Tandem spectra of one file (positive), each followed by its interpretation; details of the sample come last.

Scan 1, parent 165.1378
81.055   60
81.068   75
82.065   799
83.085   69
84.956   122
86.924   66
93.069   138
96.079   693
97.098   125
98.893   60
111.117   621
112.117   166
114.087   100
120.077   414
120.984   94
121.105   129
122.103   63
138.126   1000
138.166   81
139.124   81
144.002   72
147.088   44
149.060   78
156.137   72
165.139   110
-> C10H17N2+; most likely C10H16N2 as [M+H]+. No structure assigned. A better scan would help confirm this. Observed at 3.3 min.
Structure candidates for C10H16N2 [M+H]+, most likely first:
  2,5-diisocyano-2,4-dimethylhexane, [C-]#[N+]C(C)C(C)CC(C)(C)[N+]#[C-]: 13%
  1-azabicyclo[4.3.1]decane-8-carbonitrile, N#CC1CC2CCCCN(C1)C2: 5%
  not listed: 82%
Peaks:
  m/z 81.068 C6H9+ loss of C4H8N2
  m/z 82.065 C5H8N+ loss of C5H9N
  m/z 83.085 C6H11+ loss of C4H6N2
  m/z 93.069 C7H9+ loss of C3H8N2
  m/z 111.117 C8H15+ loss of C2H2N2
  m/z 138.126 C9H16N+ loss of HCN
  m/z 165.139 C10H17N2+ (precursor)

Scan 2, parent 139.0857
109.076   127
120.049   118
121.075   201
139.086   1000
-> C7H11N2O+; most likely C7H10N2O as [M+H]+. No structure assigned. Observed at 3.2 min.
Structure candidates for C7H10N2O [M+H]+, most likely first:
  (3-amino-5-methyl-4-pyridinyl)methanol, Cc1cncc(N)c1CO: 26%
  3-(2-methyl-1H-imidazol-5-yl)prop-2-en-1-ol, Cc1ncc(C=CCO)[nH]1: 3%
  not listed: 71%
Peaks:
  m/z 109.076 C6H9N2+ loss of CH2O
  m/z 121.075 C7H9N2+ loss of H2O
  m/z 139.086 C7H11N2O+ (precursor)

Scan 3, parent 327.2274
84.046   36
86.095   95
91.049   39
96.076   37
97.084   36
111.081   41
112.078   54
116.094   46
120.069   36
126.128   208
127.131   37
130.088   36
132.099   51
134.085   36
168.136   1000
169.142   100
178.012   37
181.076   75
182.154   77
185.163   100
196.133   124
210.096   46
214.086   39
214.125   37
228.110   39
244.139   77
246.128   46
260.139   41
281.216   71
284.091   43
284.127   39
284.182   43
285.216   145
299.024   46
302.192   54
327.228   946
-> C17H31N2O4+; most likely C17H30N2O4 as [M+H]+. No structure assigned. Observed at 3.2 min.

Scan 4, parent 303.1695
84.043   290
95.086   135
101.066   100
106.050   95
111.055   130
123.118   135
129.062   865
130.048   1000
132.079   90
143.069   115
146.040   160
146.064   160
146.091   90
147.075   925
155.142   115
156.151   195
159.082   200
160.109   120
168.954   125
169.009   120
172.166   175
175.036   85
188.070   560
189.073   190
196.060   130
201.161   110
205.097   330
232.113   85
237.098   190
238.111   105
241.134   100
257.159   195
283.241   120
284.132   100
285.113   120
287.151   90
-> Ion formula probably C17H23N2O3+. Much of the strong signal is not assigned to this ion. Observed at 3.2 min.

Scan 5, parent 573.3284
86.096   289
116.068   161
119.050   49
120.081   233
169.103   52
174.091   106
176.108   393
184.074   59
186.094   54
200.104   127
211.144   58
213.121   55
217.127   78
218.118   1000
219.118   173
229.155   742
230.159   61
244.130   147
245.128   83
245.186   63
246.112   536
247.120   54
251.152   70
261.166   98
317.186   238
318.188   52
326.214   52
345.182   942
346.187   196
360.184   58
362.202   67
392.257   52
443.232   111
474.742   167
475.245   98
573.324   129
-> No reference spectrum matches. No formula scored well. By mass alone: 120.081 C8H10N+, 86.096 C5H12N+. Observed at 3.1 min.

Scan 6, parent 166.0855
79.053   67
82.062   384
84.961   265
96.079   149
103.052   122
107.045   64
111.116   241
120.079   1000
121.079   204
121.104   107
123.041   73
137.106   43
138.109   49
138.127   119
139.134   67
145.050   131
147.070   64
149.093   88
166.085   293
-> C9H12NO2+; most likely C9H11NO2 as [M+H]+. No structure assigned. Much of the strong signal is not assigned to this ion. Observed at 3.3 min.

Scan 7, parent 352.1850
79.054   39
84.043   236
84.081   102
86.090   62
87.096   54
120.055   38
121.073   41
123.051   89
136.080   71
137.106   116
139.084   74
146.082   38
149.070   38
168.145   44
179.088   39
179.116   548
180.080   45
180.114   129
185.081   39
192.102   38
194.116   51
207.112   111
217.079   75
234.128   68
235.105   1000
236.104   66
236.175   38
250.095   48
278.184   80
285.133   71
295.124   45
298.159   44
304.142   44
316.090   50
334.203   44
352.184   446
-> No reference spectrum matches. No formula scored well. By mass alone: 137.106 C8H13N2+, 84.081 C5H10N+. Observed at 3.2 min.

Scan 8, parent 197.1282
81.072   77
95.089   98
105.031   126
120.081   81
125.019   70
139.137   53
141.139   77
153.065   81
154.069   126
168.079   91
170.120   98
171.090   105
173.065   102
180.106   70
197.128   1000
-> C10H17N2O2+; most likely C10H16N2O2 as [M+H]+. No structure assigned. Observed at 3.1 min.

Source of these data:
MS platform: maXis
Method: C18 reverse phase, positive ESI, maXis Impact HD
Run type: blank
Study: HMP cultures full set
MassIVE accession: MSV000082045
